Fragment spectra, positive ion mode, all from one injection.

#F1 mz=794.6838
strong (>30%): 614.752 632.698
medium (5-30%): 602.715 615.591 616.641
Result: Ion formula C48H92NO7+; adduct and structure open. A better scan would help confirm this. Some main peaks are unassigned, so the spectrum may be mixed. Elutes at 1468 s.

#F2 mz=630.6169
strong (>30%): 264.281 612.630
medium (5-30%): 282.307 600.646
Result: Reads as inorganic or metal-containing ion. Estimated probability 0.80. Elutes at 1470 s.

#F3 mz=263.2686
strong (>30%): 132.138 [C7H18NO+ (C7H17NO lost)]
Result: Best ion formula, uncertain: C14H35N2O2+. Estimated probability 0.74. Elutes at 1474 s.

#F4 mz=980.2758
strong (>30%): 281.077 341.008 355.097 [C23H15O4+] 356.084 429.107 430.086 503.127 [C35H19O4+] 504.105
medium (5-30%): 221.103 264.965 266.985 [C6H5NO11+•] 282.065 [C18H11NaO2+•] 299.032 300.054 324.996 342.037 359.042 [C8H16NaO14+] 360.039 415.032 [C10H16NaO16+] 416.056 964.119
weak (<5%): 249.011 268.008 [C10H6NO8+] 326.014 [C12H8NO10+] 369.126 [C28H17O+]
Result: C45H51NNaO22+; most likely C45H51NO22 as [M+Na]+. No structure assigned. A better scan would help confirm this. Estimated probability 0.93. Elutes at 1480 s.

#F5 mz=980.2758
strong (>30%): 281.056 [C18H10NaO2+] 355.072 429.063 [C15H18NaO13+] 503.092
medium (5-30%): 266.981 299.005 325.012 341.029 [C17H9O8+] 359.009 415.032 [C10H16NaO16+] 963.227
weak (<5%): 221.095 265.002
Result: C45H51NNaO22+; most likely C45H51NO22 as [M+Na]+. No structure assigned. A better scan would help confirm this. Estimated probability 0.92. Elutes at 1480 s.

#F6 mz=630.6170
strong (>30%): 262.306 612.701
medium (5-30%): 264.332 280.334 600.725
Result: Ion formula C42H80NO2+; adduct and structure open. A better scan would help confirm this. Some main peaks are unassigned, so the spectrum may be mixed. Elutes at 1481 s.

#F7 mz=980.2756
strong (>30%): 281.065 [C13H13O7+] 282.050 [C14H11NaO5+•] 341.107 [C12H21O11+] 355.157 [C24H21NO2+•] 356.042 [C8H15NNaO13+] 429.063 [C15H18NaO13+] 430.143 [C29H20NO3+] 503.134 504.143
medium (5-30%): 221.109 248.997 265.153 267.041 268.106 298.953 300.065 [C19H10NO3+] 325.034 [C17H9O7+] 342.044 [C13H12NO10+] 359.101 415.063 [C18H16NaO10+] 576.443 962.991 964.150
weak (<5%): 266.072 283.161 360.164 [C16H26NO8+] 416.040 921.050 921.875
Result: C45H51NNaO22+; most likely C45H51NO22 as [M+Na]+. No structure assigned. A better scan would help confirm this. Estimated probability 0.92. Elutes at 1488 s.

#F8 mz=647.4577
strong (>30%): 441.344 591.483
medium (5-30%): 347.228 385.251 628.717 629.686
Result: Ion formula C42H64O3P+; adduct and structure open. A better scan would help confirm this. Elutes at 1491 s.

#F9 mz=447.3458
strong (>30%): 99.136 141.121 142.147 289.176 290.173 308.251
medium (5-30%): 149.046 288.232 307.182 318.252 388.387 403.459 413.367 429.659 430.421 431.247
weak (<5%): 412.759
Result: Best ion formula, uncertain: C28H47O4+. Some main peaks are unassigned, so the spectrum may be mixed. Elutes at 1492 s.

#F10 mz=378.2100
strong (>30%): 97.064 [C6H9O+] 99.044 [C5H7O2+] 101.060 [C5H9O2+] 113.059 [C6H9O2+] 115.075 [C6H11O2+] 123.081 [C8H11O+] 133.937 141.090 [C8H13O2+] 142.099 360.185 360.254
medium (5-30%): 109.101 [C8H13+] 118.884 165.068 180.100 193.000 204.969 308.334 359.943
Result: Best ion formula, uncertain: C17H32NO8+. A better scan would help confirm this. Estimated probability 0.67. Elutes at 1505 s.

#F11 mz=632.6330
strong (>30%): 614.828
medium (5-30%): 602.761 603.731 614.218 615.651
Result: Reads as inorganic or metal-containing ion. Estimated probability 0.65. Elutes at 1519 s.

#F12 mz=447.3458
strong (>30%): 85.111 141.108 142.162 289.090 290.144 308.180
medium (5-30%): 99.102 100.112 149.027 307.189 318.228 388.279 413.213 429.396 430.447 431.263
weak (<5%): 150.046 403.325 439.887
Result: Best ion formula, uncertain: C28H47O4+. Some main peaks are unassigned, so the spectrum may be mixed. Elutes at 1519 s.

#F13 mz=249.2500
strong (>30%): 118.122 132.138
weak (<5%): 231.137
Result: No confident formula. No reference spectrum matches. Elutes at 1520 s.

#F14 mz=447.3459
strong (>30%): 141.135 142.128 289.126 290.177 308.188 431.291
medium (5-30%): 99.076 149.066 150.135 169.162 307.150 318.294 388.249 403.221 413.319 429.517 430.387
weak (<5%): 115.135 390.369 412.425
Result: Best ion formula, uncertain: C28H47O4+. Some main peaks are unassigned, so the spectrum may be mixed. Elutes at 1531 s.

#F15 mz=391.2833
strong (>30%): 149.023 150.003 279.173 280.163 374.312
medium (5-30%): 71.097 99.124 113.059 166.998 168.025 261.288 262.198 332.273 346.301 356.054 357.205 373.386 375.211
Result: Ion formula C24H39O4+; adduct and structure open. Some main peaks are unassigned, so the spectrum may be mixed. Elutes at 1531 s.

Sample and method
Organism or sample type: Homo sapiens
Acquired on: LTQ Velos ETD
Sample: material: blood plasma; clinical group: reference population, no known metabolic disease; method: LC-MS/MS lipidomics positive mode
Dataset: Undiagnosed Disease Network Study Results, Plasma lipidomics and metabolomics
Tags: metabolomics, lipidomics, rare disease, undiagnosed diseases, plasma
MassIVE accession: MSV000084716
